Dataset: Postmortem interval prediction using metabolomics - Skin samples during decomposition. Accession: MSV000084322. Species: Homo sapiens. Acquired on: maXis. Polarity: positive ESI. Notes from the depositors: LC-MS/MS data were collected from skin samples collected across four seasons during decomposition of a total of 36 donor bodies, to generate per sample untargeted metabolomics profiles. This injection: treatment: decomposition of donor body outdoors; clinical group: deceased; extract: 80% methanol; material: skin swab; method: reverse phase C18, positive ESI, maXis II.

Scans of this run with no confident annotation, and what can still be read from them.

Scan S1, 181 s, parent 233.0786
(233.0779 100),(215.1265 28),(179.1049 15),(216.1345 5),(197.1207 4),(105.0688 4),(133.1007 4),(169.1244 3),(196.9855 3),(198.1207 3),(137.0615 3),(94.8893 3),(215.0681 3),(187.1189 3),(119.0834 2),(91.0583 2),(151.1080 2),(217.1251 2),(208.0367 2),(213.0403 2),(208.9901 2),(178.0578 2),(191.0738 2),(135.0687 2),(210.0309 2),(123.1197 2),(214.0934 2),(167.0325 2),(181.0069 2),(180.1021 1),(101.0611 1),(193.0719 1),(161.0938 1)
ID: Ion formula probably C11H14NaO4+. Another ion of the same compound would help confirm this.

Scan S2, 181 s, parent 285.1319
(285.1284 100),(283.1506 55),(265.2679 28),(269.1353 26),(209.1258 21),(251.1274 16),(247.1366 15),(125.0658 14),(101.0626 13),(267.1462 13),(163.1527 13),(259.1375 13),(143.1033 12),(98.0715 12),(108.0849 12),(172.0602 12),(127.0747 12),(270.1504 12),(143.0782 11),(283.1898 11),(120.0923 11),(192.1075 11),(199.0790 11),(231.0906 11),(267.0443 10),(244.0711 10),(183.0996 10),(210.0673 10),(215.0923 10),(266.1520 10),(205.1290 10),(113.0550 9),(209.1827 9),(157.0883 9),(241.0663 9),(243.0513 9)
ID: The ion is C12H22NaO6+. Another ion of the same compound would help confirm this. Much of the strong signal is not assigned to this ion.

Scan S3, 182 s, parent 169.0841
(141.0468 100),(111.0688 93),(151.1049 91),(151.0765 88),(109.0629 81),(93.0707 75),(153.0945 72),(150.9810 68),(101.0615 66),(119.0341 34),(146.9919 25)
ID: Losses from the precursor: C2H4O2 to 109.0629. By mass alone: 101.0615 C5H9O2+. No confident formula. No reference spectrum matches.

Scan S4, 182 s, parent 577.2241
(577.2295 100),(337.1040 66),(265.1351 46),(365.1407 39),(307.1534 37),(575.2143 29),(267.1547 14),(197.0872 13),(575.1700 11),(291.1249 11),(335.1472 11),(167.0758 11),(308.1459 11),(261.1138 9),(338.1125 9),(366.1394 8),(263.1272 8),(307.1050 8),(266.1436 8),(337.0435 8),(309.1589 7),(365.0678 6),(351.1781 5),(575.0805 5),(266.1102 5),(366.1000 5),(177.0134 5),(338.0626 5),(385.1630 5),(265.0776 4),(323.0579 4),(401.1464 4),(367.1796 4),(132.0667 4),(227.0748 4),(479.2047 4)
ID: Likely formula C27H38O12 ([M+Na]+, ion C27H38NaO12+). Another ion of the same compound would help confirm this.
Peak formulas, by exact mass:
  577.2295: C27H38NaO12+ precursor
  337.1040: C18H18NaO5+
  337.0435: C11H13O12+
  307.1050: C12H19O9+
  291.1249: C16H19O5+
  267.1547: C13H24NaO4+
  261.1138: C15H17O4+
  227.0748: C7H15O8+

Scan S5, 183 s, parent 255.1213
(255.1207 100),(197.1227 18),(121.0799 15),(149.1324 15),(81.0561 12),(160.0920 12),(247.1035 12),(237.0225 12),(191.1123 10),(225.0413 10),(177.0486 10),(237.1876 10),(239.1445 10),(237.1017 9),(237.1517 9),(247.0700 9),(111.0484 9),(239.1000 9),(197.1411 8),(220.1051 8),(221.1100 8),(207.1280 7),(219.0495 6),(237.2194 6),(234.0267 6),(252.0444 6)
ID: The ion is C11H20NaO5+. Another ion of the same compound would help confirm this.

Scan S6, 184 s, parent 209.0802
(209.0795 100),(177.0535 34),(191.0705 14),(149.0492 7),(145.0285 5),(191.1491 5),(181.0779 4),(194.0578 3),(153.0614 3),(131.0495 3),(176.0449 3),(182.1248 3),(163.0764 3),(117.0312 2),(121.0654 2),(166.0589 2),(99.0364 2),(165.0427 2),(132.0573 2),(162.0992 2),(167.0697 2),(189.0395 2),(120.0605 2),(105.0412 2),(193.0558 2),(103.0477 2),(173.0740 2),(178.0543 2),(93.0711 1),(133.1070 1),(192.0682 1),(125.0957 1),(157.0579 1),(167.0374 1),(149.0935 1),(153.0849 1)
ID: Likely formula C11H12O4 ([M+H]+, ion C11H13O4+).
Peak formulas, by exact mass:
  209.0795: C11H13O4+ precursor
  191.0705: C11H11O3+
  177.0535: C10H9O3+
  167.0697: C9H11O3+
  163.0764: C10H11O2+
  145.0285: C9H5O2+
  131.0495: C9H7O+
  125.0957: C8H13O+
  121.0654: C8H9O+
  93.0711: C7H9+
Ranked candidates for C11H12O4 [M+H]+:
  Methyl ferulate, COC(=O)C=Cc1ccc(O)c(OC)c1 (19%)
  Sinapaldehyde, COc1cc(C=CC=O)cc(OC)c1O (10%)
  other (71%)

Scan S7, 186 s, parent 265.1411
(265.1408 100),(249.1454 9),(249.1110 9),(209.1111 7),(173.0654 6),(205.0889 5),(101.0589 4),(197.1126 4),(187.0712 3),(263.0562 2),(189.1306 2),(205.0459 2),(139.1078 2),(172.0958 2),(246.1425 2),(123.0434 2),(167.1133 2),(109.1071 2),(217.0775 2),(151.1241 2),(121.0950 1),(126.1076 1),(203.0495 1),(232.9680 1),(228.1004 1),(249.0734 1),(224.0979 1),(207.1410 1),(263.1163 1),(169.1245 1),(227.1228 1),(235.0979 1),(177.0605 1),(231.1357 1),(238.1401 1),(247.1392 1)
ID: Ion formula probably C15H21O4+. This scan alone may not settle the call.

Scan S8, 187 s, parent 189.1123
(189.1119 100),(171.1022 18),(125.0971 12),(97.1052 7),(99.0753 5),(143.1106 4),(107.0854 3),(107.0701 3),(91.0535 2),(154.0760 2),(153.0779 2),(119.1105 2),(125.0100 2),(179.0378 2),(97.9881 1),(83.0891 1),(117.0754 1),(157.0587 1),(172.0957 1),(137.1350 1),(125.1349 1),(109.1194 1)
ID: Likely formula C9H16O4 ([M+H]+, ion C9H17O4+). This scan alone may not settle the call.
Peak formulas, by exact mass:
  189.1119: C9H17O4+ precursor
  171.1022: C9H15O3+
  125.0971: C8H13O+
  107.0854: C8H11+
  107.0701: C4H11O3+
  91.0535: C7H7+
Ranked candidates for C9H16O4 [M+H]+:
  Azelaic acid, O=C(O)CCCCCCCC(=O)O (13%)
  2-(1-hydroxy-2-methylpropyl)oxolane-2-carboxylic acid, CC(C)C(O)C1(C(=O)O)CCCO1 (6%)
  other (81%)

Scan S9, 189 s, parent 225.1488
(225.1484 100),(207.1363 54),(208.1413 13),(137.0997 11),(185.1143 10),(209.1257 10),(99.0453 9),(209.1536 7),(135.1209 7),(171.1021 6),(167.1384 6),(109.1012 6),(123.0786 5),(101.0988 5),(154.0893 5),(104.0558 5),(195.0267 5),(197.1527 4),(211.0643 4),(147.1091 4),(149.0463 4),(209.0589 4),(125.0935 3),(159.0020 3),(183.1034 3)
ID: Likely formula C13H20O3 ([M+H]+, ion C13H21O3+). This scan alone may not settle the call.
Peak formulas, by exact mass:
  225.1484: C13H21O3+ precursor
  207.1363: C13H19O2+
  197.1527: C12H21O2+
  183.1034: C10H15O3+
  171.1021: C9H15O3+
  109.1012: C8H13+
  99.0453: C5H7O2+

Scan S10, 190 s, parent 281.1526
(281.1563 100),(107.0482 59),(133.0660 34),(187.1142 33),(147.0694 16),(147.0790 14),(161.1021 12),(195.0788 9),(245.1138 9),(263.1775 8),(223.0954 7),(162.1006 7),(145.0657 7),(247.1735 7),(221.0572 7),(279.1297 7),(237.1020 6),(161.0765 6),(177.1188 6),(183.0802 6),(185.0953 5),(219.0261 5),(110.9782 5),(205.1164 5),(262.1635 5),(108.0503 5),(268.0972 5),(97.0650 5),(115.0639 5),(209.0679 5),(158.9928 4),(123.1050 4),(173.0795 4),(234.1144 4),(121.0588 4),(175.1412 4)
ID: Ion formula probably C19H21O2+.

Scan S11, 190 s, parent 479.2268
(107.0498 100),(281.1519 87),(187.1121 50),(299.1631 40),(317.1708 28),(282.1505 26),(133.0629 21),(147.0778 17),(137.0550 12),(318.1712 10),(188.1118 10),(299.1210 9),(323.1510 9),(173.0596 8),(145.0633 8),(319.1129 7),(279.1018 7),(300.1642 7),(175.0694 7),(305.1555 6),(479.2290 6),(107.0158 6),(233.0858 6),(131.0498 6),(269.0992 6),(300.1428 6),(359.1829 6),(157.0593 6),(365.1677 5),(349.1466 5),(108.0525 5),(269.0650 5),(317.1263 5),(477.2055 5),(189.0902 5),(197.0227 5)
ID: Likely formula C25H34O9 ([M+H]+, ion C25H35O9+). This scan alone may not settle the call.
Peak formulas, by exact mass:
  479.2290: C25H35O9+ precursor
  359.1829: C21H27O5+
  323.1510: C17H23O6+
  317.1263: C14H21O8+
  299.1631: C19H23O3+
  281.1519: C19H21O2+
  269.0992: C13H17O6+
  269.0650: C12H13O7+
  189.0902: C12H13O2+
  187.1121: C13H15O+
  173.0596: C11H9O2+
  145.0633: C10H9O+
  131.0498: C9H7O+
  107.0498: C7H7O+
Ranked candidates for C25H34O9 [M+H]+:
  OCC1OC(OC(CCc2ccc(O)cc2)CC(O)CCc2ccc(O)cc2)C(O)C(O)C1O (21%)
  OCC1OC(OC(CCc2ccc(O)cc2)C(O)CCCc2ccc(O)cc2)C(O)C(O)C1O (6%)
  other (73%)

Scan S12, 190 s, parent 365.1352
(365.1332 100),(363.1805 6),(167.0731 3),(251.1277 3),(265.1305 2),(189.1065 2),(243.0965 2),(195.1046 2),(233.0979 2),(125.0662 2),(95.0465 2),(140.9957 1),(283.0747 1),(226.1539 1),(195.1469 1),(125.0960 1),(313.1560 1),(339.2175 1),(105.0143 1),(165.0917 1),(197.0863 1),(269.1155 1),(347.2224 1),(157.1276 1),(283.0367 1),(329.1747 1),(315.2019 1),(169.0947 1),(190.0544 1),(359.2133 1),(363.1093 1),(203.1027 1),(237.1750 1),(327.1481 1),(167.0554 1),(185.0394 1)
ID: The ion is C20H22NaO5+. Another ion of the same compound would help confirm this.

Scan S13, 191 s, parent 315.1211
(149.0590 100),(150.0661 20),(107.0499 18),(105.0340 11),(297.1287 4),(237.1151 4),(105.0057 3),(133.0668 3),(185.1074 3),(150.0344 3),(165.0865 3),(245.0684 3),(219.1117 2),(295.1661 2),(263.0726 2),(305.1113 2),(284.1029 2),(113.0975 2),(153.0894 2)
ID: [M+H]+ of C18H18O5, probably Diethylene glycol dibenzoate, O=C(OCCOCCOC(=O)c1ccccc1)c1ccccc1. Likely class: Benzene and substituted derivatives.
Peak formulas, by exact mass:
  149.0590: C9H9O2+
  107.0499: C7H7O+
  105.0340: C7H5O+ benzoyl
Ranked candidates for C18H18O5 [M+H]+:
  Diethylene glycol dibenzoate, O=C(OCCOCCOC(=O)c1ccccc1)c1ccccc1 (86%)
  other (14%)

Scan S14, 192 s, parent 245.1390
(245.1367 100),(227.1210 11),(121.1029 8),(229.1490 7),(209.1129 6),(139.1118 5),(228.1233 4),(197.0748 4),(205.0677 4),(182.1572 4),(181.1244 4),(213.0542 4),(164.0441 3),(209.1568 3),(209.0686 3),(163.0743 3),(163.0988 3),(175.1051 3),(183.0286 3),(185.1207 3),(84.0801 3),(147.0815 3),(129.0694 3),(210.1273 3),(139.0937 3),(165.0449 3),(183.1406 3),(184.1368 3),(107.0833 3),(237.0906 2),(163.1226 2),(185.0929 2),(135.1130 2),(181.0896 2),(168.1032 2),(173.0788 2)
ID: Losses from the precursor: CH2O2 + H2O to 181.1244. By mass alone: 121.1029 C9H13+, 84.0801 C5H10N+. No confident formula. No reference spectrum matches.

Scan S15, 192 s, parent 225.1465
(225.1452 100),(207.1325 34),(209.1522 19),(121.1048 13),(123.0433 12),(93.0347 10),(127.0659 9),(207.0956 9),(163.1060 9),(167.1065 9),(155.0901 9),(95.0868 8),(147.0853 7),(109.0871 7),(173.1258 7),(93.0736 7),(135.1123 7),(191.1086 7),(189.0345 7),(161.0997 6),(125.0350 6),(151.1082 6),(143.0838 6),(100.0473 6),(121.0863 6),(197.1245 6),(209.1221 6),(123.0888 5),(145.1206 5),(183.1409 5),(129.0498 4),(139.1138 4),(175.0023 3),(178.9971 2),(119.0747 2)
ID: No confident formula. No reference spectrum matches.

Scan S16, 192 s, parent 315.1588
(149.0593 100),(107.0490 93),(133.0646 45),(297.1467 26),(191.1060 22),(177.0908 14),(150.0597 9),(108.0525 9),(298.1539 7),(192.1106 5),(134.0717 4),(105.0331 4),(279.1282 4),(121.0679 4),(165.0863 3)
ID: Likely Platyphyllonol, O=C(CCc1ccc(O)cc1)CC(O)CCc1ccc(O)cc1 or a close isomer (C19H22O4, [M+H]+). Likely class: Diarylheptanoids.
Peak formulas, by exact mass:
  297.1467: C19H21O3+
  191.1060: C12H15O2+
  177.0908: C11H13O2+
  149.0593: C9H9O2+
  133.0646: C9H9O+
  107.0490: C7H7O+
  105.0331: C7H5O+
Ranked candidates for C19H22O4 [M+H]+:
  Platyphyllonol, O=C(CCc1ccc(O)cc1)CC(O)CCc1ccc(O)cc1 (21%)
  other (79%)
